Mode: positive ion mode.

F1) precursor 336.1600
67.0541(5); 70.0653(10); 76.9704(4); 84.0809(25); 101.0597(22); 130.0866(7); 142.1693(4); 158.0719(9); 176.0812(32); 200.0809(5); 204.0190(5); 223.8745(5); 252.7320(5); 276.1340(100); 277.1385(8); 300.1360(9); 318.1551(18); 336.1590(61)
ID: Fragments with one fitting formula: 130.0866 C6H12NO2+, 101.0597 C5H9O2+, 84.0809 C5H10N+, 70.0653 C4H8N+, 67.0541 C5H7+. Often a marker: 84.0809 (lysine or pipecolate immonium); isomers are possible. RT = 20 s

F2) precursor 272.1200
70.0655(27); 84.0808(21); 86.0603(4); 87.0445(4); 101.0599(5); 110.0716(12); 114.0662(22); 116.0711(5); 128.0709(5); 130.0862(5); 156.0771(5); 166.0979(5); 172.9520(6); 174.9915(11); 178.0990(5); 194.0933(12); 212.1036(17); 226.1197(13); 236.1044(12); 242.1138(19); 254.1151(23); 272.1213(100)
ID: Fragments with one fitting formula: 130.0862 C6H12NO2+, 128.0709 C6H10NO2+, 114.0662 C4H8N3O+, 101.0599 C5H9O2+, 86.0603 C4H8NO+, 84.0808 C5H10N+, 70.0655 C4H8N+. Often a marker: 84.0808 (lysine or pipecolate immonium), 70.0655 (proline immonium); isomers are possible. RT = 21 s

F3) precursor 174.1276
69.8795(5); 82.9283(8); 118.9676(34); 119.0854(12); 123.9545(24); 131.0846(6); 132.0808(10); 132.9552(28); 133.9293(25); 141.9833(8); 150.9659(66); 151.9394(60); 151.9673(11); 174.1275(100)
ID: Reads as inorganic or metal-containing ion. RT = 484 s

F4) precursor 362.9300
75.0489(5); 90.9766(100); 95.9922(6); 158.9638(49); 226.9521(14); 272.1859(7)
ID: Reads as salt cluster ion (C2H9O10SNa6+). RT = 542 s

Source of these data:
Sample origin: Rattus
Mass spectrometer: Q Exactive
Study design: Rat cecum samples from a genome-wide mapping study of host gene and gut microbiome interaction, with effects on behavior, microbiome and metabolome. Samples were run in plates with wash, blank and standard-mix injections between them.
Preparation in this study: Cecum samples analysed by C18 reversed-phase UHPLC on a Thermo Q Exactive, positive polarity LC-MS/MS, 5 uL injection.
Material: cecum
Method: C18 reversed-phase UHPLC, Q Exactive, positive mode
Data set: SEED - Rat Cecum
